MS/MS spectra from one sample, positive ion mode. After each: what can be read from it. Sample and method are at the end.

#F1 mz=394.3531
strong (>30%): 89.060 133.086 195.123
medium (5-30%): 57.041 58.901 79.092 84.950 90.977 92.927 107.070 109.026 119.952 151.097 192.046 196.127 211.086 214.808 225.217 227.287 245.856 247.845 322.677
Likely formula C21H44O5 ([M+NH4]+, ion C21H48NO5+). Class: Organooxygen compounds. This scan alone may not settle the call. RT 7.7 min.
Peak assignments: 107.070 C4H11O3+; 151.097 C6H15O4+; 195.123 C8H19O5+
Chance of each structure for C21H44O5 [M+NH4]+: 2-[2-[2-(2-tridecoxyethoxy)ethoxy]ethoxy]ethanol, CCCCCCCCCCCCCOCCOCCOCCOCCO: 0.14; CCCCCCCCCCCC(C)OCCOCCOCCOCCO (in silico): 0.03; not listed: 0.83

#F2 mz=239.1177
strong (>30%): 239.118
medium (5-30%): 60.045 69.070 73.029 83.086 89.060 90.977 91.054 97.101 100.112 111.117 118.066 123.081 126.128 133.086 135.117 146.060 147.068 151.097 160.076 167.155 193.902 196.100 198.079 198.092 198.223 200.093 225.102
Tentative composition C15H15N2O+. This scan alone may not settle the call. RT 7.7 min.

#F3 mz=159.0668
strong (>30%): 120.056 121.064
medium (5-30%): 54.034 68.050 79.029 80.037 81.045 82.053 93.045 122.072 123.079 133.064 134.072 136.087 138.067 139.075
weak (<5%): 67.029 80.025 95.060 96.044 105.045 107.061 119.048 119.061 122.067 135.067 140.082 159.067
Tentative composition C8H7N4+. Another ion of the same compound would help confirm this. RT 7.8 min.

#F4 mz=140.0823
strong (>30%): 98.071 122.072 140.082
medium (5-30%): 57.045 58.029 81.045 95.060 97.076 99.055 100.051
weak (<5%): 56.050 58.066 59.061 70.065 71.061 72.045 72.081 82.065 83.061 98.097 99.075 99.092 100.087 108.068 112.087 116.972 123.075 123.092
Likely formula C6H9N3O ([M+H]+, ion C6H10N3O+). RT 7.8 min.
Peak assignments: 56.050 C3H6N+; 57.045 C2H5N2+; 58.029 C2H4NO+; 59.061 C2H7N2+; 70.065 C4H8N+; 71.061 C3H7N2+; 81.045 C4H5N2+; 95.060 C5H7N2+; 97.076 C5H9N2+; 98.071 C4H8N3+; 99.055 C4H7N2O+; 100.051 C3H6N3O+; 122.072 C6H8N3+; 140.082 C6H10N3O+ precursor

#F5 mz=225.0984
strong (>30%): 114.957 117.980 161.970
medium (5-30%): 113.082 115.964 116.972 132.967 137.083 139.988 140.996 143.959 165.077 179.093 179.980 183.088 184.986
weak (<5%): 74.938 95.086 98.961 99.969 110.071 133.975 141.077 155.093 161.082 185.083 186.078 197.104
Tentative composition C9H13N4O3+. This spectrum alone may not be enough to confirm it. Some main peaks are unassigned, so the spectrum may be mixed. RT 7.9 min.

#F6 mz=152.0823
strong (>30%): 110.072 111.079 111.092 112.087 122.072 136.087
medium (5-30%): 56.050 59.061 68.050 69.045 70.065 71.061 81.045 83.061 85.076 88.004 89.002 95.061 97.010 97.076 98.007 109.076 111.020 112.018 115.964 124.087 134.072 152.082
Likely formula C7H9N3O ([M+H]+, ion C7H10N3O+). RT 8.1 min.
Peak assignments: 56.050 C3H6N+; 59.061 C2H7N2+; 68.050 C4H6N+; 69.045 C3H5N2+; 70.065 C4H8N+; 71.061 C3H7N2+; 81.045 C4H5N2+; 83.061 C4H7N2+; 85.076 C4H9N2+; 95.061 C5H7N2+; 97.076 C5H9N2+; 109.076 C6H9N2+; 110.072 C5H8N3+; 122.072 C6H8N3+; 124.087 C6H10N3+; 134.072 C7H8N3+; 152.082 C7H10N3O+ precursor

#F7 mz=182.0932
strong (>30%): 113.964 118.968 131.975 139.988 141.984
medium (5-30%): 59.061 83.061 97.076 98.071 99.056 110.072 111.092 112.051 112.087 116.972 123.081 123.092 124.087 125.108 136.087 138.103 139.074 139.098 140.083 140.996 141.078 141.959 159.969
Losses from the precursor: C2H2O to 140.083, CO2 to 138.103, CH2O2 to 136.087. Low-mass fragments fit 138.103 C7H12N3+, 136.087 C7H10N3+, 124.087 C6H10N3+, 123.092 C7H11N2+, 123.081 C8H11O+, 112.087 C5H10N3+, 112.051 C4H6N3O+, 111.092 C6H11N2+, 110.072 C5H8N3+, 99.056 C4H7N2O+, 98.071 C4H8N3+, 97.076 C5H9N2+, 83.061 C4H7N2+, 59.061 C2H7N2+. RT 8.1 min.

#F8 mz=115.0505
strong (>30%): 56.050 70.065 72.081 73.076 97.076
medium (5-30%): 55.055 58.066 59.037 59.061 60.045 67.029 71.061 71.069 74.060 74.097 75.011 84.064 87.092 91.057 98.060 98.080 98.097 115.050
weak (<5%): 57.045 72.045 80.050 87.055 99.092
Tentative composition C4H7N2O2+. This spectrum alone may not be enough to confirm it. Some main peaks are unassigned, so the spectrum may be mixed. RT 8.3 min.

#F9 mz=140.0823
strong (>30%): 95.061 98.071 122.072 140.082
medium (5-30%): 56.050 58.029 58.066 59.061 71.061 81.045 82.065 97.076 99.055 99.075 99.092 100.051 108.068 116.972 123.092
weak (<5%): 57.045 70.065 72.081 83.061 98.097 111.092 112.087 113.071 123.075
Likely formula C6H9N3O ([M+H]+, ion C6H10N3O+). RT 8.3 min.
Peak assignments: 56.050 C3H6N+; 57.045 C2H5N2+; 58.029 C2H4NO+; 58.066 C3H8N+; 59.061 C2H7N2+; 70.065 C4H8N+; 71.061 C3H7N2+; 81.045 C4H5N2+; 82.065 C5H8N+; 83.061 C4H7N2+; 95.061 C5H7N2+; 97.076 C5H9N2+; 98.071 C4H8N3+; 99.055 C4H7N2O+; 100.051 C3H6N3O+; 122.072 C6H8N3+; 140.082 C6H10N3O+ precursor

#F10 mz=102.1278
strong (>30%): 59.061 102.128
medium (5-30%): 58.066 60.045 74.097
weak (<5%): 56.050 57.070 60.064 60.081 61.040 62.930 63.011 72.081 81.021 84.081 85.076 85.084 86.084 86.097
Composition C6H16N+; not identified further. RT 8.4 min.

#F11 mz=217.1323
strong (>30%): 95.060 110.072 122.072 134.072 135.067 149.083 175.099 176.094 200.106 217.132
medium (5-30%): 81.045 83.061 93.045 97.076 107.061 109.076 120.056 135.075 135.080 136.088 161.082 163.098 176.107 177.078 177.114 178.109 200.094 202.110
Losses from the precursor: NH3 to 200.106. Low-mass fragments fit 163.098 C8H11N4+, 161.082 C8H9N4+, 149.083 C7H9N4+, 109.076 C6H9N2+, 107.061 C6H7N2+, 97.076 C5H9N2+, 95.060 C5H7N2+, 93.045 C5H5N2+, 83.061 C4H7N2+, 81.045 C4H5N2+. RT 8.5 min.

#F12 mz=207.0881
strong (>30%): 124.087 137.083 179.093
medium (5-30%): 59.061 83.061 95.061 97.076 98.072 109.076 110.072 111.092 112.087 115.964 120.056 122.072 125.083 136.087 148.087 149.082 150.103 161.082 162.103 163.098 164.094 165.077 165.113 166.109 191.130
Likely formula C9H10N4O2 ([M+H]+, ion C9H11N4O2+). RT 8.5 min.
Peak assignments: 59.061 C2H7N2+; 83.061 C4H7N2+; 95.061 C5H7N2+; 97.076 C5H9N2+; 98.072 C4H8N3+; 109.076 C6H9N2+; 110.072 C5H8N3+; 111.092 C6H11N2+; 120.056 C6H6N3+; 122.072 C6H8N3+; 124.087 C6H10N3+; 125.083 C5H9N4+; 136.087 C7H10N3+; 137.083 C6H9N4+; 148.087 C8H10N3+; 149.082 C7H9N4+; 161.082 C8H9N4+; 163.098 C8H11N4+; 165.077 C7H9N4O+; 179.093 C8H11N4O+

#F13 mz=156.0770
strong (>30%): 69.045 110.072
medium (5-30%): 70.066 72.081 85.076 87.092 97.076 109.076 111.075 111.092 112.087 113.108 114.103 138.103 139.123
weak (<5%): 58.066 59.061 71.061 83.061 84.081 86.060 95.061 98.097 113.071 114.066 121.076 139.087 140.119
Tentatively histidine, NC(Cc1c[nH]cn1)C(=O)O (C6H9N3O2, [M+H]+). RT 8.6 min.
Peak assignments: 58.066 C3H8N+; 59.061 C2H7N2+; 69.045 C3H5N2+; 70.066 C4H8N+; 72.081 C4H10N+; 83.061 C4H7N2+; 85.076 C4H9N2+; 97.076 C5H9N2+; 110.072 C5H8N3+; 112.087 C5H10N3+; 114.066 C4H8N3O+
Chance of each structure for C6H9N3O2 [M+H]+: histidine, NC(Cc1c[nH]cn1)C(=O)O: 0.63; not listed: 0.37

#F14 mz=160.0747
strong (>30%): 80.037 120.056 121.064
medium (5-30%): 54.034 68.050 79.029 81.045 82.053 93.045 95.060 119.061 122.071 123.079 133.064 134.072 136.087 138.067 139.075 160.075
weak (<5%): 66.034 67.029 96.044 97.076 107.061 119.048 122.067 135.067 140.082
Low-mass fragments fit 120.056 C6H6N3+, 119.061 C7H7N2+, 93.045 C5H5N2+, 68.050 C4H6N+, 54.034 C3H4N+. RT 8.6 min.

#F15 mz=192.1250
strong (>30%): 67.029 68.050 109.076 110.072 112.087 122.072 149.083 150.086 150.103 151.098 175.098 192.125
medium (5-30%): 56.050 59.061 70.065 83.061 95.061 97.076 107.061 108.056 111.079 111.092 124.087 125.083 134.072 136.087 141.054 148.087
Tentative composition C9H14N5+. RT 8.7 min.
Peak assignments: 56.050 C3H6N+; 59.061 C2H7N2+; 67.029 C3H3N2+; 68.050 C4H6N+; 70.065 C4H8N+; 83.061 C4H7N2+; 95.061 C5H7N2+; 97.076 C5H9N2+; 107.061 C6H7N2+; 108.056 C5H6N3+; 109.076 C6H9N2+; 110.072 C5H8N3+; 111.092 C6H11N2+; 112.087 C5H10N3+; 122.072 C6H8N3+; 124.087 C6H10N3+; 125.083 C5H9N4+; 134.072 C7H8N3+; 136.087 C7H10N3+; 148.087 C8H10N3+; 149.083 C7H9N4+; 150.103 C8H12N3+; 151.098 C7H11N4+; 175.098 C9H11N4+; 192.125 C9H14N5+ precursor

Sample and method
Acquired on: Q Exactive
Run type: blank
Study: Nicotine Feeding Response Metabolomics
Keywords: nicotine, untargetted metabolomics
